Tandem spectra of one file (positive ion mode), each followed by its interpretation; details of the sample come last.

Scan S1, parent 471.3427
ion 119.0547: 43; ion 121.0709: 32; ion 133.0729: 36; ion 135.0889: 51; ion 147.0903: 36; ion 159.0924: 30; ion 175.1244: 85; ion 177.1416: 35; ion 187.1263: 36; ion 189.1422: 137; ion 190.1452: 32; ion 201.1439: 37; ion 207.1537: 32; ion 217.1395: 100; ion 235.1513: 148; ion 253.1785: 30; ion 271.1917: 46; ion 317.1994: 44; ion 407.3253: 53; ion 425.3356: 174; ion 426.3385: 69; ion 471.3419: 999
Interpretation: Precursor loses CH2O2 to 425.3356, CH2O2 + H2O to 407.3253. Retention time: 5.1 min.

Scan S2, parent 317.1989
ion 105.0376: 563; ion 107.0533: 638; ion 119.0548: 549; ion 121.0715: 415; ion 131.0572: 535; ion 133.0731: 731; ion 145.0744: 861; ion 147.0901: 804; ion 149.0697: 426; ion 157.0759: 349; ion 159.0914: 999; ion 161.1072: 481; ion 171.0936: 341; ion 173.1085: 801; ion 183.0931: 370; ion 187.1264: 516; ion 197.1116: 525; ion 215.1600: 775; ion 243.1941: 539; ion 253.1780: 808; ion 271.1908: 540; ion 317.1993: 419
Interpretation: Small ions: 161.1072 C10H13N2+, 159.0914 C10H11N2+, 157.0759 C10H9N2+. Retention time: 5.1 min.

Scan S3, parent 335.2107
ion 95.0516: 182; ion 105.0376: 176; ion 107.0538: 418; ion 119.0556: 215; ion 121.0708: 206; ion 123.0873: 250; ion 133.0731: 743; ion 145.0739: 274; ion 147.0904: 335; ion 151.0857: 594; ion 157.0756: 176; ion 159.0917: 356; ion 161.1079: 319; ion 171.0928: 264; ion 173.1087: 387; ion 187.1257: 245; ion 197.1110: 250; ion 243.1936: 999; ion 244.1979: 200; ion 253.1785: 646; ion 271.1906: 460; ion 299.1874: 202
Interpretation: Small ions: 159.0917 C10H11N2+, 157.0756 C10H9N2+. Retention time: 5.2 min.

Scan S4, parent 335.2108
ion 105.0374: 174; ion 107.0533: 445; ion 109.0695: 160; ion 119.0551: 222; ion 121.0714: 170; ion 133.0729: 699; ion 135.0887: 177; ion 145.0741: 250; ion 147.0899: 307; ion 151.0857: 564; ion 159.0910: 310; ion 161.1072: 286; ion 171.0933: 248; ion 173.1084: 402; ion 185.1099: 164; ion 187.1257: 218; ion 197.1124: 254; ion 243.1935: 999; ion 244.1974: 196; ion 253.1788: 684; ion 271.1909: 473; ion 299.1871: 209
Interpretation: Small ions: 161.1072 C10H13N2+. Retention time: 5.2 min.

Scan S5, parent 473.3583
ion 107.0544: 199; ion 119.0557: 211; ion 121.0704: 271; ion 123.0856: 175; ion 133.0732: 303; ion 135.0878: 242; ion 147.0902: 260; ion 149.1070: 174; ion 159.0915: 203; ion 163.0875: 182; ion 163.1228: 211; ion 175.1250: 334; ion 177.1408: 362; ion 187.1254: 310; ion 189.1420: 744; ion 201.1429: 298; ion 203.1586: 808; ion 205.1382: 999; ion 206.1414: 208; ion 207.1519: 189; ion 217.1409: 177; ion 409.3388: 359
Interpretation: Small ions: 163.1228 C10H15N2+, 159.0915 C10H11N2+, 149.1070 C9H13N2+. Retention time: 5.2 min.

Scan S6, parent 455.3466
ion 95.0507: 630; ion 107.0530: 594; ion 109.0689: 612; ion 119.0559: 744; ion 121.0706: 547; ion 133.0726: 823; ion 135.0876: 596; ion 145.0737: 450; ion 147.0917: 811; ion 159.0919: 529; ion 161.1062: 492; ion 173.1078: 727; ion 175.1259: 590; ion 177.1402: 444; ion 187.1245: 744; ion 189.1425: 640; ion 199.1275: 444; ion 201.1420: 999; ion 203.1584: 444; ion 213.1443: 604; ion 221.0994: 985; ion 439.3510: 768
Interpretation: Small ions: 173.1078 C11H13N2+, 159.0919 C10H11N2+, 147.0917 C9H11N2+. Retention time: 5.3 min.

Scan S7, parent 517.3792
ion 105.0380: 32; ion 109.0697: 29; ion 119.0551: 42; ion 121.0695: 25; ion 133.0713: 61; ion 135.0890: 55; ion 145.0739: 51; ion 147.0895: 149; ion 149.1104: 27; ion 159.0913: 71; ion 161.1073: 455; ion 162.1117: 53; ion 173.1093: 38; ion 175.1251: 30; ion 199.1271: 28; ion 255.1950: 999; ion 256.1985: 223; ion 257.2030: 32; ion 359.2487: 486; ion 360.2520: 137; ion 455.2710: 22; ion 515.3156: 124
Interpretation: Small ions: 161.1073 C10H13N2+, 159.0913 C10H11N2+. Retention time: 5.3 min.

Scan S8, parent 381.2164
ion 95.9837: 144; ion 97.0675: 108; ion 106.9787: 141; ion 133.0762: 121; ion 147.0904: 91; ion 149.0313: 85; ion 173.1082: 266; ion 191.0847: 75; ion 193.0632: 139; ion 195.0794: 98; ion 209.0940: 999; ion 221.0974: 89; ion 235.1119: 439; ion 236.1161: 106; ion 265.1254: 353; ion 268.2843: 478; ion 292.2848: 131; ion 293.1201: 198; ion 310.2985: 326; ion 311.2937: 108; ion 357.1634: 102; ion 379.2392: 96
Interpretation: No confident match or formula. Retention time: 5.5 min.

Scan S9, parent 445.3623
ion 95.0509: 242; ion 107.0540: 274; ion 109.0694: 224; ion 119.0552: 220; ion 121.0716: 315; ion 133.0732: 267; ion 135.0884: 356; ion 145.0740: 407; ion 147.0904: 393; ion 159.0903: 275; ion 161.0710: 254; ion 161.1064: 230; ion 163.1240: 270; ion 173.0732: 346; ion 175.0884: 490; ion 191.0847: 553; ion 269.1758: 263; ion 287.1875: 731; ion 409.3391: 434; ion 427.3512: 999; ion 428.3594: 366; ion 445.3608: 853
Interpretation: Precursor loses H2O to 427.3512. Retention time: 5.5 min.

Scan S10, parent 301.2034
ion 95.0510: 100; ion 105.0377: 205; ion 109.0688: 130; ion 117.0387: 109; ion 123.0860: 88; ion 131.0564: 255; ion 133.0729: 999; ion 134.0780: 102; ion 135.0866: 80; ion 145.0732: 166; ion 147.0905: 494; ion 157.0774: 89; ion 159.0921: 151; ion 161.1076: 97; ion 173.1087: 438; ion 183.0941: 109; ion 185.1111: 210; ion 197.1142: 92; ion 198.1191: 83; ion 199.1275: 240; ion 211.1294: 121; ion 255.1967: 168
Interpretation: Precursor loses CH2O2 to 255.1967. Small ions: 161.1076 C10H13N2+, 159.0921 C10H11N2+. Retention time: 5.5 min.

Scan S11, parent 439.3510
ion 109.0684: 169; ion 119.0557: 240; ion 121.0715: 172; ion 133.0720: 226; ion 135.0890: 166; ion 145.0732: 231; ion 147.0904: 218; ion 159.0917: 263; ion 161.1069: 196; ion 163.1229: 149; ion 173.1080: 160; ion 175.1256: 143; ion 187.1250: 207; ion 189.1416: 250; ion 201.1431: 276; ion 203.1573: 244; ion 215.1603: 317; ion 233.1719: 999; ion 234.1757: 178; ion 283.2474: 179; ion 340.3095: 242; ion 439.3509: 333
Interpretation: Small ions: 163.1229 C10H15N2+, 161.1069 C10H13N2+, 159.0917 C10H11N2+. Retention time: 5.6 min.

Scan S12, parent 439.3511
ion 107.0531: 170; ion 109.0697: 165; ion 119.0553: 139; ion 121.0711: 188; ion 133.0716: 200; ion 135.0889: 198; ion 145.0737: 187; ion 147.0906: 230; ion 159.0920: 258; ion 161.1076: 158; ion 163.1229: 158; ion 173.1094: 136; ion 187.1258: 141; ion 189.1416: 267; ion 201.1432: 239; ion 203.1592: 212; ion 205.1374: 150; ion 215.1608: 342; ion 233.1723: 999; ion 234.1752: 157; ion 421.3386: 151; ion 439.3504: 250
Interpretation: Precursor loses H2O to 421.3386. Small ions: 163.1229 C10H15N2+, 161.1076 C10H13N2+, 159.0920 C10H11N2+. Candidate ion formulas, none certain: C21H43N8O2+, score 0.20. Retention time: 5.7 min.

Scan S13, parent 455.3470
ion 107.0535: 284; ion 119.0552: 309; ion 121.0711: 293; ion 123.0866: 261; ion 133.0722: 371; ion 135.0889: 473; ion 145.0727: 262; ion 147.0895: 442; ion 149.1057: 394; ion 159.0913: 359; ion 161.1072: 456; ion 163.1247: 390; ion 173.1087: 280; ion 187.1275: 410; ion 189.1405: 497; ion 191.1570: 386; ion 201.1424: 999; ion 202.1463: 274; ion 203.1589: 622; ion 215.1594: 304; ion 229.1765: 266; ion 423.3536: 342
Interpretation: Small ions: 161.1072 C10H13N2+, 159.0913 C10H11N2+. Retention time: 5.7 min.

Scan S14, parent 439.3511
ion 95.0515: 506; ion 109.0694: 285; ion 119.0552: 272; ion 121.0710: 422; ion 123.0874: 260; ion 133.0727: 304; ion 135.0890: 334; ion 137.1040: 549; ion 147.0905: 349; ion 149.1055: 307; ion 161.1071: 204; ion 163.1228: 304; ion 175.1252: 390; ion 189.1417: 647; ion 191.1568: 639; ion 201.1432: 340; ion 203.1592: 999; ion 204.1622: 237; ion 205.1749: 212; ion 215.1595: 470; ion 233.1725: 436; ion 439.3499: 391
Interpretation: Small ions: 163.1228 C10H15N2+, 161.1071 C10H13N2+. Retention time: 5.9 min.

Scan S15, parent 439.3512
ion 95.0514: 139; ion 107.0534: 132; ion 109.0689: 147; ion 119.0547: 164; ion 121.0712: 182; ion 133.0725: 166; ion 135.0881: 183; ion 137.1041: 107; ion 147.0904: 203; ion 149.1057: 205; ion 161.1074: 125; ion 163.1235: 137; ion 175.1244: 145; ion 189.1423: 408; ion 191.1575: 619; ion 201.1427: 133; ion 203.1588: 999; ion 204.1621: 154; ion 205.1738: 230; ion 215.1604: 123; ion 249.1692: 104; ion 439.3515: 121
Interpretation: Small ions: 161.1074 C10H13N2+. Retention time: 5.9 min.

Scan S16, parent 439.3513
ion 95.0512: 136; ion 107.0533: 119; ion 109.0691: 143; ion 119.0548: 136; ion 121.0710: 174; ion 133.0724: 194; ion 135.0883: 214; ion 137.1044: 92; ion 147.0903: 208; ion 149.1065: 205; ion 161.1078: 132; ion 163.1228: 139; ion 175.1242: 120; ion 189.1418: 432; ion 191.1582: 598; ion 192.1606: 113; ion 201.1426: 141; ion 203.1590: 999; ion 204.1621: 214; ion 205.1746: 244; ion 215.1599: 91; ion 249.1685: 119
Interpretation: Small ions: 163.1228 C10H15N2+. Retention time: 5.9 min.

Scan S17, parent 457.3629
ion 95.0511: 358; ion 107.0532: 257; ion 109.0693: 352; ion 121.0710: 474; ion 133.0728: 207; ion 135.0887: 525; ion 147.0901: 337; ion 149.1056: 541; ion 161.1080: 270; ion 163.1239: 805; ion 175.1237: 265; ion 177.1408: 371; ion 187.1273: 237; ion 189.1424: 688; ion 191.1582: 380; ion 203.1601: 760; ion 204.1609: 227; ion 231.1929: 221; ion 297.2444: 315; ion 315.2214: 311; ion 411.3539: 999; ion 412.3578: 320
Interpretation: Unassigned. Retention time: 5.9 min.

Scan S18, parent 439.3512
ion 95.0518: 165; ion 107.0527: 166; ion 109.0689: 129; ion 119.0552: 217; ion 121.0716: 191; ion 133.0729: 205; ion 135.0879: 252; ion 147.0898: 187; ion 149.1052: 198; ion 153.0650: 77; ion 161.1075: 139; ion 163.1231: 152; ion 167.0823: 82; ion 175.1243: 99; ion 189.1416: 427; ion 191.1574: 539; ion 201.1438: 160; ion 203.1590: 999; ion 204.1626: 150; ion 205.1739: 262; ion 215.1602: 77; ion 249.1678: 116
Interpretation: Small ions: 163.1231 C10H15N2+, 161.1075 C10H13N2+. Retention time: 5.9 min.

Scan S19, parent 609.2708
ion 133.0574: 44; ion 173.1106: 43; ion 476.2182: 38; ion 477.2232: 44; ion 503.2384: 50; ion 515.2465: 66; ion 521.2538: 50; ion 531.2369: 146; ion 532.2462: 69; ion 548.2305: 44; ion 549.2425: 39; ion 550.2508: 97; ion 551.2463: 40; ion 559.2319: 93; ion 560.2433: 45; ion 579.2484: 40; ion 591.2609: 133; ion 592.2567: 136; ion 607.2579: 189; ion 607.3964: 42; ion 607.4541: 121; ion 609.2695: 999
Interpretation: Best ion formula, uncertain: C34H41O10+. Retention time: 5.9 min.

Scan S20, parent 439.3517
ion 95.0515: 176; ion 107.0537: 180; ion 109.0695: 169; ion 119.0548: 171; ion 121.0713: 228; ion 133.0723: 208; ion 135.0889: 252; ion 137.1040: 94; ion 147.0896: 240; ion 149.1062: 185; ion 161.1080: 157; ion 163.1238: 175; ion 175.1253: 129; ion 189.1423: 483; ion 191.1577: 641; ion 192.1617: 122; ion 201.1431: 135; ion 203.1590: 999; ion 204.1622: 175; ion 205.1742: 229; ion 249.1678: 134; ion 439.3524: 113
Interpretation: No annotation. Retention time: 6.0 min.

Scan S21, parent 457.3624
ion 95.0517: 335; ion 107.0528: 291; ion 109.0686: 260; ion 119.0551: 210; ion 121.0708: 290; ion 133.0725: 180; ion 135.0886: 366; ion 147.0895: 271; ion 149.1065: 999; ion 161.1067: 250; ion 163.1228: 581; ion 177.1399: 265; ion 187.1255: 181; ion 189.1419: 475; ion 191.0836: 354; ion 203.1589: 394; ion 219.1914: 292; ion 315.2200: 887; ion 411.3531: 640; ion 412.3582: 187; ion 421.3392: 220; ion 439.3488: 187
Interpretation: Precursor loses 2 H2O to 421.3392. Small ions: 163.1228 C10H15N2+. Retention time: 6.0 min.

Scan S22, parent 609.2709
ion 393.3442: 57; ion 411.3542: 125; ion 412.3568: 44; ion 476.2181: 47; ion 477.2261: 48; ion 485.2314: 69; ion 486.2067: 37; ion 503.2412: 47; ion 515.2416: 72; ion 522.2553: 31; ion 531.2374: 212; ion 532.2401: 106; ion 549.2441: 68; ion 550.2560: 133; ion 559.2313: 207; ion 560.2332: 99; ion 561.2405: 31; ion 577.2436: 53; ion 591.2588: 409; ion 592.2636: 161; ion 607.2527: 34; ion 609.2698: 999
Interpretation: Best ion formula, uncertain: C34H41O10+. Retention time: 6.1 min.
Annotated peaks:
- m/z 476.2181 C29H32O6+•
- m/z 477.2261 C29H33O6+
- m/z 485.2314 C31H33O5+
- m/z 503.2412 C31H35O6+
- m/z 515.2416 C32H35O6+
- m/z 531.2374 C32H35O7+
- m/z 550.2560 C32H38O8+•
- m/z 559.2313 C33H35O8+
- m/z 577.2436 C33H37O9+
- m/z 591.2588 C34H39O9+
- m/z 609.2698 C34H41O10+ (precursor)
Structure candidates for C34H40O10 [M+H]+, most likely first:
- Scortechinone R, C=C(C)C(O)Cc1c(O)c2c(c3c1OC(C)C3(C)C)OC13C(=CC4(OC)CC1C(C)(C)OC3(CC=C(C)C(=O)O)C4=O)C2=O 0.38
- none of these 0.62

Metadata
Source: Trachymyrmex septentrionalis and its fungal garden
MS platform: impact HD
Study design: Extracts of Trachymyrmex septentrionalis fungus gardens were collected on sampling trips in New Jersey (2017) and North Carolina (2019) and profiled by LC-MS/MS. The design is observational, comparing sampling region and garden chamber, with blanks, QC and standards included.
Sample metadata: extract: dichloromethane:methanol 2:1; material: fungus garden; latitude and longitude as deposited: 34.69 N, 78.62 W
Title: Trachymyrmex septentrionalis fungus gardens - NJ2017-NC2019
Keywords: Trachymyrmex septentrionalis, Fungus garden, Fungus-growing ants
